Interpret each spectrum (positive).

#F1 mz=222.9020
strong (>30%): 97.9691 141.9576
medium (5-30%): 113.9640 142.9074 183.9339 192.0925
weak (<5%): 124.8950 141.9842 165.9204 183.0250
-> Reads as inorganic or metal-containing ion. Elutes at 3.9 min.

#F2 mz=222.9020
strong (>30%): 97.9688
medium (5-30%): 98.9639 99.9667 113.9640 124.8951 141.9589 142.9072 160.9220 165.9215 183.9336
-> Reads as inorganic or metal-containing ion. Elutes at 3.9 min.

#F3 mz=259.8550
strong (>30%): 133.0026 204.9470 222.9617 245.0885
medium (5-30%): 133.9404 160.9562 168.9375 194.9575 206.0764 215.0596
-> No annotation. Elutes at 3.9 min.

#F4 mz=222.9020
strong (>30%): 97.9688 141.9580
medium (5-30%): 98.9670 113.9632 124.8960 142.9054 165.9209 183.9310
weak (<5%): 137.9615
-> Reads as inorganic or metal-containing ion. Elutes at 3.9 min.

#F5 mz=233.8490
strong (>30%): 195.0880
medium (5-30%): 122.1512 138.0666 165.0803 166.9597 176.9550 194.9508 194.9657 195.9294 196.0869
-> Reads as inorganic or metal-containing ion. A better scan would help confirm this. Elutes at 3.9 min.

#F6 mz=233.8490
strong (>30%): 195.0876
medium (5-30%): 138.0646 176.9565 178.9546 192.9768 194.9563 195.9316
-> Reads as inorganic or metal-containing ion. A better scan would help confirm this. Elutes at 3.9 min.

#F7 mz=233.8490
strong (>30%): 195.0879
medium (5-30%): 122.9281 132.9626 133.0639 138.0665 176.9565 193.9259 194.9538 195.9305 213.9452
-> Best ion formula, uncertain: C4BrCl2NNa+. Much of the strong signal is not assigned to this ion. Elutes at 3.9 min.

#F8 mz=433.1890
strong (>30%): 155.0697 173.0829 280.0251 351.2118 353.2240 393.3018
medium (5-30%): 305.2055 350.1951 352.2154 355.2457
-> Unknown. Elutes at 3.9 min.

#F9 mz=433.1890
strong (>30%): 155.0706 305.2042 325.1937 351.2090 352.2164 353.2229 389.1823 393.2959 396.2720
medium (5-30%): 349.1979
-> Precursor loses HPO3 to 353.2229. Small ions: 155.0706 C8H11O3+. Elutes at 3.9 min.

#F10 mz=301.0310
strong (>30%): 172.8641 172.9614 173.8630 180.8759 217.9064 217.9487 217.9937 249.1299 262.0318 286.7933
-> Reads as inorganic or metal-containing ion. Elutes at 3.9 min.

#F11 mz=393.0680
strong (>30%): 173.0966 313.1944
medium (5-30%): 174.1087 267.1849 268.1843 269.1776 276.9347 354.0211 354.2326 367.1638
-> Not annotated. Elutes at 4.0 min.

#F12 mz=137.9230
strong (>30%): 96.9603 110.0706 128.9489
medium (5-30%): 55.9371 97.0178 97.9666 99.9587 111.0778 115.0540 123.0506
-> Reads as inorganic or metal-containing ion. Elutes at 4.1 min.

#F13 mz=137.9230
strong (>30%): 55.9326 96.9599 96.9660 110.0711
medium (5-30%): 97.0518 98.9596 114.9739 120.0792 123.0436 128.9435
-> Reads as inorganic or metal-containing ion. Elutes at 4.1 min.

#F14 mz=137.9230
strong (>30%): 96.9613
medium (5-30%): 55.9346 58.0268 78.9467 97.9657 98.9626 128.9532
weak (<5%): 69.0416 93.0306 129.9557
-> Reads as inorganic or metal-containing ion. Elutes at 4.1 min.

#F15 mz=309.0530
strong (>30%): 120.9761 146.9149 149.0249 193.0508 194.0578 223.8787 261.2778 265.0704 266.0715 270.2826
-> Candidate ion formulas, none certain: C14H14O6P+, score 0.14. Elutes at 4.1 min.

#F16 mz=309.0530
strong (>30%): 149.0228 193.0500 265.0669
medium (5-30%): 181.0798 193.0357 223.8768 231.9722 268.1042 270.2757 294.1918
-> Best ion formula, uncertain: C16H14KO4+. Elutes at 4.1 min.

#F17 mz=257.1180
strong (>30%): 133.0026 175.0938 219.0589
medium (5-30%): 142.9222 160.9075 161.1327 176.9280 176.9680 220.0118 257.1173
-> Unassigned. Elutes at 4.2 min.

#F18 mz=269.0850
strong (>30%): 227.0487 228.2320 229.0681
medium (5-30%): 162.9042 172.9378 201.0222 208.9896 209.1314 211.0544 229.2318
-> Precursor loses C5H8 to 201.0222. Elutes at 4.2 min.

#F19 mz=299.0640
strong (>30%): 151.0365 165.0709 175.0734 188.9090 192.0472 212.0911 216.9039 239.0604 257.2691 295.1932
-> No annotation. Elutes at 4.2 min.

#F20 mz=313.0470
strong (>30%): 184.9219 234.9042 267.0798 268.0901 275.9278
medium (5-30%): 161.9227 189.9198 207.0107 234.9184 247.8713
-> Reads as inorganic or metal-containing ion. Elutes at 4.2 min.

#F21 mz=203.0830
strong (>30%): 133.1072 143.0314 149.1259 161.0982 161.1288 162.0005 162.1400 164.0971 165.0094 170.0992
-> Unassigned. Elutes at 4.3 min.

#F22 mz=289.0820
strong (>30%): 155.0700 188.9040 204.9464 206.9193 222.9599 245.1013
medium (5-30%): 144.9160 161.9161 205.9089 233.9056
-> Reads as inorganic or metal-containing ion. Elutes at 4.3 min.

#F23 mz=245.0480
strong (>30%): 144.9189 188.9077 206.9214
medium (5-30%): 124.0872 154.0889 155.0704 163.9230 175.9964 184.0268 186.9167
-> No confident match or formula. Elutes at 4.3 min.

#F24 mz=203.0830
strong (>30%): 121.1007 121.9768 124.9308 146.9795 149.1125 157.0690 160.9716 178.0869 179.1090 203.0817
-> Small ions: 121.1007 C9H13+. Elutes at 4.3 min.

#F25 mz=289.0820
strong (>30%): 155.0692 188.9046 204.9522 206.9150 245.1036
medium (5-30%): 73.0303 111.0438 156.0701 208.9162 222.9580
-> Reads as inorganic or metal-containing ion. Elutes at 4.3 min.

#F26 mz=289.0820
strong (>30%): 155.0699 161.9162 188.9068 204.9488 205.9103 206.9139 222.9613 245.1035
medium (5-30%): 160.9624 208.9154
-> Reads as inorganic or metal-containing ion. Elutes at 4.3 min.

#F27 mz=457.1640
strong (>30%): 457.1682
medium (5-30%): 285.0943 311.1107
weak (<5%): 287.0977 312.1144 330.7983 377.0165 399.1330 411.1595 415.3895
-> Precursor loses CH2O2 to 411.1595. Elutes at 4.3 min.

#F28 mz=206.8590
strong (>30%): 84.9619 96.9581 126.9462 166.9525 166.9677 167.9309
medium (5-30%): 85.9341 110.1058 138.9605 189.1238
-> Reads as inorganic or metal-containing ion. Elutes at 4.3 min.

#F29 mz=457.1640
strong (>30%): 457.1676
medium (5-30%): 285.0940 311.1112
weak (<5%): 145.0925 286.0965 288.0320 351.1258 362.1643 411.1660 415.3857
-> Unassigned. Elutes at 4.3 min.

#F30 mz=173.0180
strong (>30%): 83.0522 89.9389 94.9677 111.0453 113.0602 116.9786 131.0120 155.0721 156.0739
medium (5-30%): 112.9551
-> Unknown. Elutes at 4.3 min.

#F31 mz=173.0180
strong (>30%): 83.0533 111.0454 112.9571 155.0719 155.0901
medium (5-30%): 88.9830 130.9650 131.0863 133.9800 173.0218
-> No annotation. Elutes at 4.3 min.

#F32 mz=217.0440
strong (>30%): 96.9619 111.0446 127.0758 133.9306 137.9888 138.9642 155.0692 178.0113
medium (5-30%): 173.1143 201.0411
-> Unknown. Elutes at 4.3 min.

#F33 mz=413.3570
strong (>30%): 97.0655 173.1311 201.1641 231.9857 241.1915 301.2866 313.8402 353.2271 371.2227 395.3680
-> Small ions: 97.0655 C6H9O+. Elutes at 4.4 min.

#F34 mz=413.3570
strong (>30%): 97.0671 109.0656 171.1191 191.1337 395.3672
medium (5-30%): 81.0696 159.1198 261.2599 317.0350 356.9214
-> Small ions: 109.0656 C7H9O+, 81.0696 C6H9+. Elutes at 4.4 min.

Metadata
Mass spectrometer: Xevo TQ MS
Run type: blank
Title: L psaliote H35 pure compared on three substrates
